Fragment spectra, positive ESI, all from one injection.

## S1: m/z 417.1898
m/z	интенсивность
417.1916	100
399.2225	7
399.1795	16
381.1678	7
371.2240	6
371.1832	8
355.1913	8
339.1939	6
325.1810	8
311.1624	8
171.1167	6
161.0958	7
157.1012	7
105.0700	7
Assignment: The ion is C23H29O7+. A better scan would help confirm this. (p = 0.90). Elutes at 7.6 min.
Peak assignments: m/z 417.1916 C23H29O7+ precursor; m/z 399.1795 C23H27O6+; m/z 355.1913 C22H27O4+; m/z 325.1810 C21H25O3+; m/z 171.1167 C13H15+; m/z 161.0958 C11H13O+; m/z 157.1012 C12H13+; m/z 105.0700 C8H9+

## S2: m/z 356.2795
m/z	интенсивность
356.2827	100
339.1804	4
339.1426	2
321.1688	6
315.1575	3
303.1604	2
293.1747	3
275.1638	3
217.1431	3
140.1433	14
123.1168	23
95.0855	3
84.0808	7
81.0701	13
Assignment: Ranked ion formulas (unconfirmed): C20H38NO4+ (56% of fragment height). If C20H38NO4+: fragments: 217.1431 C11H21O4+, 140.1433 C9H18N+, 123.1168 C9H15+, 95.0855 C7H11+, 84.0808 C5H10N+, 81.0701 C6H9+. Elutes at 7.7 min.

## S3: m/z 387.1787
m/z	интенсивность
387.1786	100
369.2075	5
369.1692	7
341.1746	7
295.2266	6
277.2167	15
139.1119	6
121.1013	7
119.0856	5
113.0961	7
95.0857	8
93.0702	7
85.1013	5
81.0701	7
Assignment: Likely formula C20H28O6 ([M+Na]+, ion C20H28NaO6+). (p = 0.78). Elutes at 7.7 min.
Peak assignments: m/z 387.1786 C20H28NaO6+ precursor; m/z 139.1119 C9H15O+; m/z 121.1013 C9H13+; m/z 119.0856 C9H11+; m/z 113.0961 C7H13O+; m/z 95.0857 C7H11+; m/z 93.0702 C7H9+; m/z 85.1013 C6H13+; m/z 81.0701 C6H9+

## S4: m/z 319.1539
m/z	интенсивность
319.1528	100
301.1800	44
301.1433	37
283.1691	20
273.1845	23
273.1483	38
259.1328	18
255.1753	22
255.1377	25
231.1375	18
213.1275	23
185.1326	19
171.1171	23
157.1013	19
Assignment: The ion is C18H23O5+. (p = 1.00). Elutes at 7.7 min.
Peak assignments: m/z 319.1528 C18H23O5+ precursor; m/z 301.1433 C18H21O4+; m/z 273.1483 C17H21O3+; m/z 259.1328 C16H19O3+; m/z 255.1377 C17H19O2+; m/z 231.1375 C15H19O2+; m/z 213.1275 C15H17O+; m/z 185.1326 C14H17+; m/z 171.1171 C13H15+; m/z 157.1013 C12H13+

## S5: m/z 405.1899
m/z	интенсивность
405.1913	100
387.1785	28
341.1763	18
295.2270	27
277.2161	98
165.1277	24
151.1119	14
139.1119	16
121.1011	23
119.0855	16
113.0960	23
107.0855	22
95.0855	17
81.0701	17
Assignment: Likely formula C22H28O7 ([M+H]+, ion C22H29O7+). (p = 0.75). Elutes at 7.7 min.
Peak assignments: m/z 405.1913 C22H29O7+ precursor; m/z 165.1277 C11H17O+; m/z 151.1119 C10H15O+; m/z 139.1119 C9H15O+; m/z 121.1011 C9H13+; m/z 119.0855 C9H11+; m/z 113.0960 C7H13O+; m/z 107.0855 C8H11+; m/z 95.0855 C7H11+; m/z 81.0701 C6H9+

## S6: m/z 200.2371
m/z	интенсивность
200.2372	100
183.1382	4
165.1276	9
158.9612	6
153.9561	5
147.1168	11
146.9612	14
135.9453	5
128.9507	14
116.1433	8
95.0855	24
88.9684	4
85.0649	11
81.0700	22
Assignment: Best ion formula, uncertain: C13H30N+. Elutes at 7.7 min.

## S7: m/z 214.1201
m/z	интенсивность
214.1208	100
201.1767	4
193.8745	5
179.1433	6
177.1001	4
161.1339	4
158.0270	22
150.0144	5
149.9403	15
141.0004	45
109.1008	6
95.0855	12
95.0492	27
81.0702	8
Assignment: The ion is C12H17NNaO+. Another ion of the same compound would help confirm this. Elutes at 7.8 min.

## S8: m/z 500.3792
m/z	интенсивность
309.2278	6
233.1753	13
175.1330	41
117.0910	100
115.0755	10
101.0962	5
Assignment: Likely PPG (8), CC(O)COC(C)COC(C)COC(C)COC(C)COC(C)COC(C)COC(C)CO (C24H50O9, [M+NH4]+). Class: Organooxygen compounds. (p = 0.75). Elutes at 7.8 min.
Peak assignments: m/z 309.2278 C15H33O6+; m/z 233.1753 C12H25O4+; m/z 175.1330 C9H19O3+; m/z 117.0910 C6H13O2+; m/z 115.0755 C6H11O2+; m/z 101.0962 C6H13O+
Structure candidates for C24H50O9 [M+NH4]+, most likely first: PPG (8), CC(O)COC(C)COC(C)COC(C)COC(C)COC(C)COC(C)COC(C)CO, p=0.75; OCCCOCCCOCCCOCCCOCCCOCCCOCCCOCCCO, p=0.05; CC(O)COC(C)COC(C)COC(C)COCC(C)OCC(C)OCC(C)OCC(C)O, p=0.04; other, p=0.16

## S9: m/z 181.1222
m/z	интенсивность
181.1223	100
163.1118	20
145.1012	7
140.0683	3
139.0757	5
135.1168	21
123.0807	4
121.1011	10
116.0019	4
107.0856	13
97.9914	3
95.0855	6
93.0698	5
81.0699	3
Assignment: Likely Dihydroactinidiolide, CC1(C)CCCC2(C)OC(=O)C=C12 (C11H16O2, [M+H]+). (p = 0.82). Elutes at 7.9 min.
Peak assignments: m/z 181.1223 C11H17O2+ precursor; m/z 163.1118 C11H15O+; m/z 145.1012 C11H13+; m/z 139.0757 C8H11O2+; m/z 135.1168 C10H15+; m/z 123.0807 C8H11O+; m/z 121.1011 C9H13+; m/z 107.0856 C8H11+; m/z 95.0855 C7H11+; m/z 93.0698 C7H9+; m/z 81.0699 C6H9+
Structure candidates for C11H16O2 [M+H]+, most likely first: Dihydroactinidiolide, CC1(C)CCCC2(C)OC(=O)C=C12, p=0.82; other, p=0.18

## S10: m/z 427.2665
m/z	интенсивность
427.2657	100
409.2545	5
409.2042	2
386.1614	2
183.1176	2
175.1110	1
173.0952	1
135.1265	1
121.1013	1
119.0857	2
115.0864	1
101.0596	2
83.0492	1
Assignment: The ion is C21H40NaO7+. Another ion of the same compound would help confirm this. Elutes at 7.9 min.

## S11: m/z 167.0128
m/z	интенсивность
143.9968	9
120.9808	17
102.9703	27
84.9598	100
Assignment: Likely inorganic or metal-containing ion. (p = 0.80). Elutes at 8.0 min.

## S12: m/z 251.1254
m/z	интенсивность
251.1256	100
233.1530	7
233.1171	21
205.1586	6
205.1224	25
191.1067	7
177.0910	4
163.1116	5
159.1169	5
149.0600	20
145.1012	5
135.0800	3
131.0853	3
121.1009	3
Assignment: Likely formula C12H20O4 ([M+Na]+, ion C12H20NaO4+). (p = 0.73). Elutes at 8.1 min.
Peak assignments: m/z 251.1256 C12H20NaO4+ precursor; m/z 191.1067 C12H15O2+; m/z 177.0910 C11H13O2+; m/z 163.1116 C11H15O+; m/z 159.1169 C12H15+; m/z 149.0600 C9H9O2+; m/z 145.1012 C11H13+; m/z 135.0800 C9H11O+; m/z 131.0853 C10H11+; m/z 121.1009 C9H13+

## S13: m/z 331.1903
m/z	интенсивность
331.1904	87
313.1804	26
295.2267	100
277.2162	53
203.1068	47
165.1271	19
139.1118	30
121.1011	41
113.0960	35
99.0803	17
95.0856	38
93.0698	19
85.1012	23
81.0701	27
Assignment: The ion is C20H27O4+. (p = 0.99). Elutes at 8.1 min.
Peak assignments: m/z 331.1904 C20H27O4+ precursor; m/z 313.1804 C20H25O3+; m/z 203.1068 C13H15O2+; m/z 165.1271 C11H17O+; m/z 139.1118 C9H15O+; m/z 121.1011 C9H13+; m/z 113.0960 C7H13O+; m/z 99.0803 C6H11O+; m/z 95.0856 C7H11+; m/z 93.0698 C7H9+; m/z 85.1012 C6H13+; m/z 81.0701 C6H9+

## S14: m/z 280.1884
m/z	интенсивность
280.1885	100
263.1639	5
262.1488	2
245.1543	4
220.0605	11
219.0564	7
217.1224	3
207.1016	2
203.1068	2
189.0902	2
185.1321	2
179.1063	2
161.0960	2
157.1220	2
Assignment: The ion is C14H27NNaO3+. Another ion of the same compound would help confirm this. Elutes at 8.2 min.

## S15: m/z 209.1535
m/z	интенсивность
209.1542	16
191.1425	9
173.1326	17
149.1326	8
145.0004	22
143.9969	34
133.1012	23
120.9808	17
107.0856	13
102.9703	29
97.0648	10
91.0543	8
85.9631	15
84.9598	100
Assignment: The ion is C13H21O2+. A better scan would help confirm this. Much of the strong signal is not assigned to this ion. Elutes at 8.2 min.

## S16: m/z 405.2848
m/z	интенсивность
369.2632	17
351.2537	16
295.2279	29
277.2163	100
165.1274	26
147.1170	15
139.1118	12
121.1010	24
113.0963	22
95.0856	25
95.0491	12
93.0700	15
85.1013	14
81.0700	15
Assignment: Tentatively the lipid MG 18:1;O3 (C21H40O7, [M+H]+). (p = 0.53). Elutes at 8.4 min.
Peak assignments: m/z 369.2632 C21H37O5+; m/z 351.2537 C21H35O4+; m/z 295.2279 C18H31O3+; m/z 277.2163 C18H29O2+; m/z 165.1274 C11H17O+; m/z 147.1170 C11H15+; m/z 139.1118 C9H15O+; m/z 121.1010 C9H13+; m/z 113.0963 C7H13O+; m/z 95.0856 C7H11+; m/z 95.0491 C6H7O+; m/z 93.0700 C7H9+; m/z 85.1013 C6H13+; m/z 81.0700 C6H9+

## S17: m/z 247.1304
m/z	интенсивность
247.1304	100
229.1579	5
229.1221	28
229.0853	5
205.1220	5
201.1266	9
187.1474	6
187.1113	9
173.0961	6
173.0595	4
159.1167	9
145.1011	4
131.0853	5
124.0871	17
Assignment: Best ion formula, uncertain: C13H20NaO3+. Elutes at 8.5 min.

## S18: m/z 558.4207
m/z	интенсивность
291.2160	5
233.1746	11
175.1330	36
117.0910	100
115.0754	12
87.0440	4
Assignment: Tentatively PPG (9), CC(O)COC(C)COC(C)COC(C)COC(C)COC(C)COC(C)COC(C)COC(C)CO (C27H56O10, [M+NH4]+). Class: Organooxygen compounds. (p = 0.67). Elutes at 8.5 min.
Peak assignments: m/z 291.2160 C15H31O5+; m/z 233.1746 C12H25O4+; m/z 175.1330 C9H19O3+; m/z 117.0910 C6H13O2+; m/z 115.0754 C6H11O2+; m/z 87.0440 C4H7O2+
Structure candidates for C27H56O10 [M+NH4]+, most likely first: PPG (9), CC(O)COC(C)COC(C)COC(C)COC(C)COC(C)COC(C)COC(C)COC(C)CO, p=0.67; other, p=0.33

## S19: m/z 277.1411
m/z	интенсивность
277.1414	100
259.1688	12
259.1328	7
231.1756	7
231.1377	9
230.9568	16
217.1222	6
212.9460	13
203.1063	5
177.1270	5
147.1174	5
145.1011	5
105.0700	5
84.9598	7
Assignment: The ion is C14H22NaO4+. Another ion of the same compound would help confirm this. (p = 0.98). Elutes at 8.5 min.
Peak assignments: m/z 277.1414 C14H22NaO4+ precursor; m/z 217.1222 C14H17O2+; m/z 203.1063 C13H15O2+; m/z 177.1270 C12H17O+; m/z 147.1174 C11H15+; m/z 145.1011 C11H13+; m/z 105.0700 C8H9+

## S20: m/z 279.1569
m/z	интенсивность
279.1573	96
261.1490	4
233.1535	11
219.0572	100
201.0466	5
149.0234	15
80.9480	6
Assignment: The ion is C14H24NaO4+. Another ion of the same compound would help confirm this. Elutes at 8.6 min.

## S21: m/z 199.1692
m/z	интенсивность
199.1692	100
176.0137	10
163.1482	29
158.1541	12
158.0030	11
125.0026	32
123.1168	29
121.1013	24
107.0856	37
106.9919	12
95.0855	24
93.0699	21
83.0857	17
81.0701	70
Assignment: Likely formula C12H22O2 ([M+H]+, ion C12H23O2+). (p = 0.82). Elutes at 8.7 min.
Peak assignments: m/z 199.1692 C12H23O2+ precursor; m/z 163.1482 C12H19+; m/z 123.1168 C9H15+; m/z 121.1013 C9H13+; m/z 107.0856 C8H11+; m/z 95.0855 C7H11+; m/z 93.0699 C7H9+; m/z 83.0857 C6H11+; m/z 81.0701 C6H9+

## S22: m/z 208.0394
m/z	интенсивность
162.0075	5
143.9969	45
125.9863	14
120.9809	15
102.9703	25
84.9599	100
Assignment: Reads as calcium adduct ion (CaC7H10N3O2+). (p = 0.80). Elutes at 8.8 min.

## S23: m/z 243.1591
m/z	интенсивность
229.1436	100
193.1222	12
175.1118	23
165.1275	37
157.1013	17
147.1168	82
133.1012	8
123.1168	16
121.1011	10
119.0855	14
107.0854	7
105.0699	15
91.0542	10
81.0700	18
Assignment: Tentatively the lipid FA 12:2;O2 methyl ester (C13H22O4, [M+H]+). (p = 0.55). Elutes at 9.0 min.
Peak assignments: m/z 229.1436 C12H21O4+; m/z 193.1222 C12H17O2+; m/z 175.1118 C12H15O+; m/z 165.1275 C11H17O+; m/z 157.1013 C12H13+; m/z 147.1168 C11H15+; m/z 133.1012 C10H13+; m/z 123.1168 C9H15+; m/z 121.1011 C9H13+; m/z 119.0855 C9H11+; m/z 107.0854 C8H11+; m/z 105.0699 C8H9+; m/z 91.0542 C7H7+; m/z 81.0700 C6H9+

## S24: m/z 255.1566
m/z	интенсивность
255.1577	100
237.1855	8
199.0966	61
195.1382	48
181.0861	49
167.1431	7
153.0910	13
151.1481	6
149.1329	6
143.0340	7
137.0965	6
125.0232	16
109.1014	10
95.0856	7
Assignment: Best ion formula, uncertain: C12H24NaO4+. A better scan would help confirm this. Elutes at 9.0 min.

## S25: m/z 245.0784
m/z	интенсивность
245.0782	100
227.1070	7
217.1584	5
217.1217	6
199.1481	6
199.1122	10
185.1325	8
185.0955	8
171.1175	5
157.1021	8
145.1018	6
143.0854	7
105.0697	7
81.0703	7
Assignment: Best ion formula, uncertain: C12H14NaO4+. Elutes at 9.1 min.

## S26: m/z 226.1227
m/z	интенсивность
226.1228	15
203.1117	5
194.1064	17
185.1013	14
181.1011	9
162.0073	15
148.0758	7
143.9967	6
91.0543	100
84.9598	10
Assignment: Best ion formula, uncertain: C15H16NO+. (p = 0.82). Elutes at 9.1 min.
Peak assignments: m/z 226.1228 C15H16NO+ precursor; m/z 181.1011 C14H13+; m/z 148.0758 C9H10NO+; m/z 91.0543 C7H7+

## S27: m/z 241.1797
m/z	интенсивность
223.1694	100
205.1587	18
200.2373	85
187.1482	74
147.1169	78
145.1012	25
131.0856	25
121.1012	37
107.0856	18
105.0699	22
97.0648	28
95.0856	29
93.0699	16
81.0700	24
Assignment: Tentatively the lipid FA 14:2;O (C14H24O3, [M+H]+). (p = 0.51). Elutes at 9.2 min.
Peak assignments: m/z 223.1694 C14H23O2+; m/z 205.1587 C14H21O+; m/z 187.1482 C14H19+; m/z 147.1169 C11H15+; m/z 145.1012 C11H13+; m/z 131.0856 C10H11+; m/z 121.1012 C9H13+; m/z 107.0856 C8H11+; m/z 105.0699 C8H9+; m/z 97.0648 C6H9O+; m/z 95.0856 C7H11+; m/z 93.0699 C7H9+; m/z 81.0700 C6H9+

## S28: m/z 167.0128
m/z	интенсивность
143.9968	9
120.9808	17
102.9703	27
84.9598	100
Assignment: Likely inorganic or metal-containing ion. (p = 0.80). Elutes at 9.2 min.

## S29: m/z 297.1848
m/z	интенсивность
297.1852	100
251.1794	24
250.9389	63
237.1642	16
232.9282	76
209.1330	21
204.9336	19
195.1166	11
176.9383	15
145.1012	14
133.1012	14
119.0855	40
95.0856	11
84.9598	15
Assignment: The ion is C20H25O2+. Elutes at 9.2 min.

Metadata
Source given for the study: environmental samples
MS platform: Q Exactive
Preparation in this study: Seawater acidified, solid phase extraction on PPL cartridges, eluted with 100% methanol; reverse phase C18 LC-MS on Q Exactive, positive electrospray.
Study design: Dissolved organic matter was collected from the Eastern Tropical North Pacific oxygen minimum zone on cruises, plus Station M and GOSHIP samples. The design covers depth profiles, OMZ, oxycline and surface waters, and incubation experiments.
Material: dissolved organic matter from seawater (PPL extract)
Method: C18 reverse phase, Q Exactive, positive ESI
Extract: solid phase extraction (PPL), methanol
Dataset: Lab ETNP 2017 and 2018
Accession: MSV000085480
